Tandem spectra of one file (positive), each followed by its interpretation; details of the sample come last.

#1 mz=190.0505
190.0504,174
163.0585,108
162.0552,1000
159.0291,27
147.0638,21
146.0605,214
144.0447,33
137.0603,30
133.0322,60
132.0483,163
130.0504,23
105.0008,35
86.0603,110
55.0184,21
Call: [M+H]+ of C10H7NO3; best candidate, uncertain: Kynurenic acid, O=C(O)c1cc(=O)c2ccccc2[nH]1. Confidence 0.57.
Candidates for C10H7NO3 [M+H]+, with the chance of each: Kynurenic acid, O=C(O)c1cc(=O)c2ccccc2[nH]1: 0.57; 8-hydroxy-2-quinolinecarboxylic acid, O=C(O)c1ccc2cccc(O)c2n1: 0.05; none of these: 0.38
Assigned peaks: 146.0605 C9H8NO+ (loss of CO2); 162.0552 C9H8NO2+ (loss of CO); 190.0504 C10H8NO3+ (precursor)

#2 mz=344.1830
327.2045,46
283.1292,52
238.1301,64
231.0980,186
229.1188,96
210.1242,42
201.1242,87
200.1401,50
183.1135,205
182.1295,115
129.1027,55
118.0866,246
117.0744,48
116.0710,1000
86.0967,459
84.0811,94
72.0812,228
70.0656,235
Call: Tentatively Leu-Asp-Pro, CC(C)CC(N)C(=O)NC(CC(=O)O)C(=O)N1CCCC1C(=O)O or a related isomer (C15H25N3O6, [M+H]+). Confidence 0.51.
Candidates for C15H25N3O6 [M+H]+, with the chance of each: Leu-Asp-Pro, CC(C)CC(N)C(=O)NC(CC(=O)O)C(=O)N1CCCC1C(=O)O: 0.17; Ile-Asp-Pro, CCC(C)C(N)C(=O)NC(CC(=O)O)C(=O)N1CCCC1C(=O)O: 0.06; none of these: 0.77
Assigned peaks: 70.0656 C4H8N+; 72.0812 C4H10N+; 84.0811 C5H10N+; 86.0967 C5H12N+; 116.0710 C5H10NO2+; 118.0866 C5H12NO2+; 129.1027 C6H13N2O+; 182.1295 C9H16N3O+; 183.1135 C9H15N2O2+; 200.1401 C9H18N3O2+; 201.1242 C9H17N2O3+; 210.1242 C10H16N3O2+; 229.1188 C10H17N2O4+; 231.0980 C9H15N2O5+; 238.1301 C9H20NO6+; 283.1292 C13H19N2O5+ (loss of C2H7NO)

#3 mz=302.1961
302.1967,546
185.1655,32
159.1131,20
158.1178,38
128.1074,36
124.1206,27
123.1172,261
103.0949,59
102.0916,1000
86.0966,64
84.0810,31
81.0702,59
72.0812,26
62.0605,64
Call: [M+H]+ of C15H27NO5; best candidate, uncertain: CC1(C)CC(OC(=O)CCC(=O)O)CC(C)(C)N1CCO. Confidence 0.65.
Candidates for C15H27NO5 [M+H]+, with the chance of each: CC1(C)CC(OC(=O)CCC(=O)O)CC(C)(C)N1CCO: 0.65; CC1(C)CC(O)CC(C)(C)N1CCOC(=O)CCC(=O)O: 0.05; CCON1C(C)(C)CC(OC(=O)CCC(=O)O)CC1(C)C: 0.04; CC(O)N1C(C)(C)CC(OC(=O)CCC(=O)O)CC1(C)C: 0.03; none of these: 0.23
Assigned peaks: 62.0605 C2H8NO+; 81.0702 C6H9+; 86.0966 C5H12N+; 102.0916 C5H12NO+; 123.1172 C9H15+; 302.1967 C15H28NO5+ (precursor)

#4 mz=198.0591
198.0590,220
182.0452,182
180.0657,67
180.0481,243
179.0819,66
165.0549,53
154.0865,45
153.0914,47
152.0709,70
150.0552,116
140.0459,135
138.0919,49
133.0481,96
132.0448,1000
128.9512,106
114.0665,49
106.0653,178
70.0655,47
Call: Probably not a sample metabolite as such: calcium adduct ion, CaC11H12N+. Confidence 0.60.

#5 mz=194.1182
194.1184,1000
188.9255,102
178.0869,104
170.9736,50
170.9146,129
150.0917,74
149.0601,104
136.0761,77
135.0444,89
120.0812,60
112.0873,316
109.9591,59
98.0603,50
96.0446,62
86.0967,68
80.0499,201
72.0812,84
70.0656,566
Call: Ion formula probably C11H16NO2+. Confidence 0.56.
Candidates for C11H16NO2 [M]+, with the chance of each: 6-pyridin-1-ium-1-ylhexanoic acid, O=C(O)CCCCC[n+]1ccccc1: 0.10; none of these: 0.90
Assigned peaks: 70.0656 C4H8N+; 72.0812 C4H10N+; 80.0499 C5H6N+; 86.0967 C5H12N+; 96.0446 C5H6NO+ (loss of C6H10O); 98.0603 C5H8NO+ (loss of C6H8O); 120.0812 C8H10N+ (loss of C3H6O2); 135.0444 C8H7O2+ (loss of C3H9N); 136.0761 C8H10NO+ (loss of C3H6O); 149.0601 C9H9O2+ (loss of C2H7N); 150.0917 C9H12NO+ (loss of C2H4O); 178.0869 C10H12NO2+ (loss of CH4); 194.1184 C11H16NO2+ (precursor)

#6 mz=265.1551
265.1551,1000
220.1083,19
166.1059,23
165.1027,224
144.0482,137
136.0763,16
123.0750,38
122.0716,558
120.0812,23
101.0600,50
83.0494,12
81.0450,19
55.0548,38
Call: Ion formula probably C14H21N2O3+. The call may need more than this one scan.

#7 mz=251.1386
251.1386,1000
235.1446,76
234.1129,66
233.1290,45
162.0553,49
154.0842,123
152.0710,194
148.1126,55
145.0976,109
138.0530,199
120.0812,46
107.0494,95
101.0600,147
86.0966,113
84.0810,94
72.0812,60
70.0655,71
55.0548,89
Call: Precursor loses NH3 to 234.1129, H2O to 233.1290. By mass alone: 152.0710 C8H10NO2+, 148.1126 C10H14N+, 145.0976 C6H13N2O2+, 120.0812 C8H10N+, 107.0494 C7H7O+, 101.0600 C5H9O2+, 86.0966 C5H12N+, 84.0810 C5H10N+, 72.0812 C4H10N+, 70.0655 C4H8N+, 55.0548 C4H7+. Formula: undetermined. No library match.

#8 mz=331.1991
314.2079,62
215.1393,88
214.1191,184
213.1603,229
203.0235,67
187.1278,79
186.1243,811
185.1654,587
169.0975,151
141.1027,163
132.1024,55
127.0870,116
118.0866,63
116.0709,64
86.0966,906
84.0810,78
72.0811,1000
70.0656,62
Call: Tentatively Asn-Val-Val, CC(C)C(NC(=O)C(NC(=O)C(N)CC(N)=O)C(C)C)C(=O)O or a related isomer (C14H26N4O5, [M+H]+). Likely class: Polypeptides. Confidence 0.52.
Candidates for C14H26N4O5 [M+H]+, with the chance of each: Asn-Val-Val, CC(C)C(NC(=O)C(NC(=O)C(N)CC(N)=O)C(C)C)C(=O)O: 0.37; none of these: 0.63
Assigned peaks: 70.0656 C4H8N+; 72.0811 C4H10N+; 84.0810 C5H10N+; 86.0966 C5H12N+; 116.0709 C5H10NO2+; 118.0866 C5H12NO2+; 127.0870 C6H11N2O+; 132.1024 C6H14NO2+; 141.1027 C7H13N2O+; 169.0975 C8H13N2O2+; 185.1654 C10H21N2O+; 186.1243 C8H16N3O2+; 213.1603 C11H21N2O2+; 214.1191 C9H16N3O3+; 215.1393 C10H19N2O3+

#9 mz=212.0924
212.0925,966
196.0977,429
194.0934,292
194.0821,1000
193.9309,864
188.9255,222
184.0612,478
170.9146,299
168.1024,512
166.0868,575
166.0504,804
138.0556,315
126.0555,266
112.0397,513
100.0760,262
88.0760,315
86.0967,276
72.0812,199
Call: Ion formula probably C10H14NO4+. Confidence 0.78.
Assigned peaks: 72.0812 C4H10N+; 88.0760 C4H10NO+; 100.0760 C5H10NO+; 112.0397 C5H6NO2+; 126.0555 C6H8NO2+ (loss of C4H6O2); 138.0556 C7H8NO2+ (loss of C3H6O2); 166.0504 C8H8NO3+ (loss of C2H6O); 166.0868 C9H12NO2+ (loss of CH2O2); 168.1024 C9H14NO2+ (loss of CO2); 184.0612 C8H10NO4+ (loss of C2H4); 194.0821 C10H12NO3+ (loss of H2O); 212.0925 C10H14NO4+ (precursor)

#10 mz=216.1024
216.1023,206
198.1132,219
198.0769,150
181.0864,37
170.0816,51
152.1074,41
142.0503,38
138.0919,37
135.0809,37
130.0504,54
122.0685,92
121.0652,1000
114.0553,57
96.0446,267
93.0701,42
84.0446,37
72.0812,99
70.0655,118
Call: Ion formula probably C13H14NO2+. Confidence 0.88.
Assigned peaks: 70.0655 C4H8N+; 93.0701 C7H9+; 96.0446 C5H6NO+; 114.0553 C5H8NO2+; 121.0652 C8H9O+ (loss of C5H5NO); 216.1023 C13H14NO2+ (precursor)

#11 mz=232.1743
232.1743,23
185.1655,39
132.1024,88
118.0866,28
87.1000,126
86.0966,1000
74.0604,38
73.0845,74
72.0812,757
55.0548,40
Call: Tentatively H-Ile-Val-OH, CCC(C)C(N)C(=O)NC(C(=O)O)C(C)C or a related isomer (C11H22N2O3, [M+H]+). What was isolated is the M+1 isotope of that ion. Confidence 0.64.

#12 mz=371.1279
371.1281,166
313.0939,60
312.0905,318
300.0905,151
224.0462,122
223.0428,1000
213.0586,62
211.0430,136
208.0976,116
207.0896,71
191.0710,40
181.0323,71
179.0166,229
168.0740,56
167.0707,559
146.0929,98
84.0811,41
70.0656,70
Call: Ion C16H23N2O6S+, likely [M+H]+ of C16H22N2O6S; structure open. Confidence 0.88.
Assigned peaks: 70.0656 C4H8N+; 84.0811 C5H10N+; 167.0707 C9H11O3+; 179.0166 C9H7O2S+; 181.0323 C9H9O2S+; 208.0976 C11H14NO3+; 211.0430 C10H11O3S+; 213.0586 C10H13O3S+; 223.0428 C11H11O3S+; 300.0905 C13H18NO5S+ (loss of C3H5NO); 312.0905 C14H18NO5S+ (loss of C2H5NO); 371.1281 C16H23N2O6S+ (precursor)

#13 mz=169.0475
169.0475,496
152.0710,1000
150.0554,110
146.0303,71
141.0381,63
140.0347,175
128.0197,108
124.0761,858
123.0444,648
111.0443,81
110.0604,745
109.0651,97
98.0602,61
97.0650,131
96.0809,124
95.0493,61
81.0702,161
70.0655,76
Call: Ion formula probably C6H10NaO4+. Much of the strong signal is not assigned to this ion.

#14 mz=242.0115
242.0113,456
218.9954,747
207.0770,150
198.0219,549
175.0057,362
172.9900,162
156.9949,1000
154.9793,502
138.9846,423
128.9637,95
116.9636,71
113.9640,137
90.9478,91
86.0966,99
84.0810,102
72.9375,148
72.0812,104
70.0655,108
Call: Probably not a sample metabolite as such: iron adduct ion, FeC8H12NO4+. Confidence 0.77.

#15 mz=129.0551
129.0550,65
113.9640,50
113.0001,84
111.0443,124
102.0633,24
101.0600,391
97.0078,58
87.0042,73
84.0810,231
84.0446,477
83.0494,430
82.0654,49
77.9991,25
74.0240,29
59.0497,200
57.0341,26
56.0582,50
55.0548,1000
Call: Precursor loses H2O to 111.0443, CO to 101.0600, CH2O2 to 83.0494, C2H2O3 to 55.0548. By mass alone: 111.0443 C6H7O2+, 101.0600 C5H9O2+, 84.0446 C4H6NO+, 83.0494 C5H7O+, 59.0497 C3H7O+, 55.0548 C4H7+. Formula: undetermined. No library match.

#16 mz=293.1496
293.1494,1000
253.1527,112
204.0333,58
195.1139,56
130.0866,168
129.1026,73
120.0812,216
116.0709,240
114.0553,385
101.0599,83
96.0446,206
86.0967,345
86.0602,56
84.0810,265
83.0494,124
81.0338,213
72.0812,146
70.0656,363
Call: By mass alone: 130.0866 C6H12NO2+, 129.1026 C6H13N2O+, 120.0812 C8H10N+, 116.0709 C5H10NO2+, 114.0553 C5H8NO2+, 101.0599 C5H9O2+, 96.0446 C5H6NO+, 86.0967 C5H12N+, 86.0602 C4H8NO+, 84.0810 C5H10N+, 83.0494 C5H7O+, 81.0338 C5H5O+, 72.0812 C4H10N+, 70.0656 C4H8N+. Tentative formulas, best first: C15H21N2O4+ (92% of fragment height). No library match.

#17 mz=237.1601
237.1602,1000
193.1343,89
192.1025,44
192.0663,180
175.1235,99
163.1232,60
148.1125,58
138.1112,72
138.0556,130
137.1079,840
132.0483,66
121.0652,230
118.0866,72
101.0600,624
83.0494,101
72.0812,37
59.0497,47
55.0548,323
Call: Ion formula probably C13H21N2O2+. Confidence 0.75.
Assigned peaks: 55.0548 C4H7+; 59.0497 C3H7O+; 72.0812 C4H10N+; 83.0494 C5H7O+; 101.0600 C5H9O2+; 118.0866 C5H12NO2+; 121.0652 C8H9O+; 137.1079 C8H13N2+; 138.0556 C7H8NO2+ (loss of C6H13N); 148.1125 C10H14N+ (loss of C3H7NO2); 163.1232 C10H15N2+ (loss of C3H6O2); 175.1235 C11H15N2+ (loss of C2H6O2); 192.1025 C11H14NO2+ (loss of C2H7N); 193.1343 C11H17N2O+ (loss of C2H4O); 237.1602 C13H21N2O2+ (precursor)

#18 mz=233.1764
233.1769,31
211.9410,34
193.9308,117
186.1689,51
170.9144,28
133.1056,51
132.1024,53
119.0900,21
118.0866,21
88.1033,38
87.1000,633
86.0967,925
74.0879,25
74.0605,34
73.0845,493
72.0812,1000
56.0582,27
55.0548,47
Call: By mass alone: 86.0967 C5H12N+, 72.0812 C4H10N+. Formula: undetermined. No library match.

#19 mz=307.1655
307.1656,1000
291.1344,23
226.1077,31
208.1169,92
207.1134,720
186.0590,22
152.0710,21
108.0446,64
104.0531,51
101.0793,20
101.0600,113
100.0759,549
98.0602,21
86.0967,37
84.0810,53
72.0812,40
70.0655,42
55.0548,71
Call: Ion formula probably C16H23N2O4+. The call may need more than this one scan. Confidence 0.62.
Assigned peaks: 55.0548 C4H7+; 70.0655 C4H8N+; 72.0812 C4H10N+; 84.0810 C5H10N+; 86.0967 C5H12N+; 100.0759 C5H10NO+; 101.0600 C5H9O2+; 108.0446 C6H6NO+; 207.1134 C11H15N2O2+; 226.1077 C11H16NO4+ (loss of C5H7N); 307.1656 C16H23N2O4+ (precursor)

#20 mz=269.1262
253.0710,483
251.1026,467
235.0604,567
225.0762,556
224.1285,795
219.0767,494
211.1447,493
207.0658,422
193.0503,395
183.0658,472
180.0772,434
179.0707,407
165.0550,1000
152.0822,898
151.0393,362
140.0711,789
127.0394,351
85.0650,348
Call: Tentatively H-Ile-Val-OH, CCC(C)C(N)C(=O)NC(C(=O)O)C(C)C or a related isomer (C11H22N2O3, [M+K]+). Another ion of the same compound would help confirm this. Confidence 0.59.
Assigned peaks: 85.0650 C5H9O+; 127.0394 C6H7O3+; 140.0711 C7H10NO2+; 211.1447 C11H19N2O2+ (loss of H3KO)

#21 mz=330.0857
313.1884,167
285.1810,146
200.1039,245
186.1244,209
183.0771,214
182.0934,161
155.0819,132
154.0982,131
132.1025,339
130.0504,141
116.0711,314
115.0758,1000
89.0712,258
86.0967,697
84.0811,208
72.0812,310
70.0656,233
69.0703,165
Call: By mass alone: 155.0819 C7H11N2O2+, 154.0982 C7H12N3O+, 132.1025 C6H14NO2+, 130.0504 C5H8NO3+, 116.0711 C5H10NO2+, 115.0758 C6H11O2+, 89.0712 C3H9N2O+, 86.0967 C5H12N+, 84.0811 C5H10N+, 72.0812 C4H10N+, 70.0656 C4H8N+, 69.0703 C5H9+. Tentative formulas, best first: C13H17ClN3O5+ (92% of fragment height). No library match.

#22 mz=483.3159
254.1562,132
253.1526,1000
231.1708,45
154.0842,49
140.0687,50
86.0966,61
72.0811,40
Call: Ion formula probably C22H44N4NaO6+. Confidence 0.88.
Assigned peaks: 72.0811 C4H10N+; 86.0966 C5H12N+; 140.0687 C5H11NNaO2+; 154.0842 C6H13NNaO2+; 231.1708 C11H23N2O3+; 253.1526 C11H22N2NaO3+

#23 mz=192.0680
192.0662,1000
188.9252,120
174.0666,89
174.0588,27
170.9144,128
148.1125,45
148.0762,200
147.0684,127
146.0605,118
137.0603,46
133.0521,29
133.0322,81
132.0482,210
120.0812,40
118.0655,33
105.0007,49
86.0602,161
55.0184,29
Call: Precursor loses H2O to 174.0588. By mass alone: 137.0603 C8H9O2+, 86.0602 C4H8NO+, 55.0184 C3H3O+. Formula: undetermined. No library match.

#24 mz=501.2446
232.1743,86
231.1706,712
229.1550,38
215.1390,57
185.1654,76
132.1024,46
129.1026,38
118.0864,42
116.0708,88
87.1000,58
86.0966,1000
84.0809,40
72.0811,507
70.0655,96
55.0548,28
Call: Tentative formulas, best first: C23H37N2O10+ (90% of fragment height). Under C23H37N2O10+: peaks explained: 231.1706 C11H23N2O3+, 215.1390 C10H19N2O3+, 185.1654 C10H21N2O+, 132.1024 C6H14NO2+, 118.0864 C5H12NO2+, 116.0708 C5H10NO2+, 86.0966 C5H12N+, 72.0811 C4H10N+, 70.0655 C4H8N+. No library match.

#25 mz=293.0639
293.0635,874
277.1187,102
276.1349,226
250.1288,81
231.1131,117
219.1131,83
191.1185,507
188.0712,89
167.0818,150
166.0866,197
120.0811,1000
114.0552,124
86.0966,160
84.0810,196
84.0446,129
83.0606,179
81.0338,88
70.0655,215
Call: By mass alone: 114.0552 C5H8NO2+, 86.0966 C5H12N+, 84.0810 C5H10N+, 84.0446 C4H6NO+, 83.0606 C4H7N2+, 81.0338 C5H5O+, 70.0655 C4H8N+. Formula: undetermined. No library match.
